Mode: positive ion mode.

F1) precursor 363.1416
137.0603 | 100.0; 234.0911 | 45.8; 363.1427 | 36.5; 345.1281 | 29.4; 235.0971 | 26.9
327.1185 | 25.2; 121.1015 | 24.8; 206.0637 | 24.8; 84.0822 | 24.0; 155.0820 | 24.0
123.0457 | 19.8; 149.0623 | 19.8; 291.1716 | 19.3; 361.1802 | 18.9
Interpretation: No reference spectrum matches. Formula: undetermined. By mass alone: 121.1015 C9H13+. Retention 2.8 min.

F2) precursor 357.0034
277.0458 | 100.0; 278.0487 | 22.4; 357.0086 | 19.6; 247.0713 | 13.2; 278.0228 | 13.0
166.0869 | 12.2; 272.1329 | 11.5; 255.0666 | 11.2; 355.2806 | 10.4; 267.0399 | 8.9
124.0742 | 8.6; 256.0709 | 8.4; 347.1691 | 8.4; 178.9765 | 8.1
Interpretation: Tentative composition C15H10NaO7S+. Confidence 0.63. Retention 2.8 min.
Fragment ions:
- 178.9765: C6H4NaO3S+
- 277.0458: C15H10NaO4+ (loss of SO3)
- 278.0228: C13H10O5S+•
Structure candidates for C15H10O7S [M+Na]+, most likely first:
- 0.14 Daidzein 4'-sulfate, O=c1c(-c2ccc(OS(=O)(=O)O)cc2)coc2cc(O)ccc12
- 0.07 [3-(4-hydroxyphenyl)-4-oxochromen-7-yl] hydrogen sulfate, O=c1c(-c2ccc(O)cc2)coc2cc(OS(=O)(=O)O)ccc12
- 0.79 other

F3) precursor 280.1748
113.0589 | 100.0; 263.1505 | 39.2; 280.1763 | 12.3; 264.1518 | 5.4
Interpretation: Tentative composition C12H26NO6+. This ion alone may not settle the call. Confidence 0.76. Retention 2.8 min.
Fragment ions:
- 113.0589: C6H9O2+
- 280.1763: C12H26NO6+ (precursor)

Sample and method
Organism or sample type: Mus musculus
Mass spectrometer: Bruker impact HD (Q-TOF)
Sample metadata: material: feces; time: embryonic day 17.5
Project: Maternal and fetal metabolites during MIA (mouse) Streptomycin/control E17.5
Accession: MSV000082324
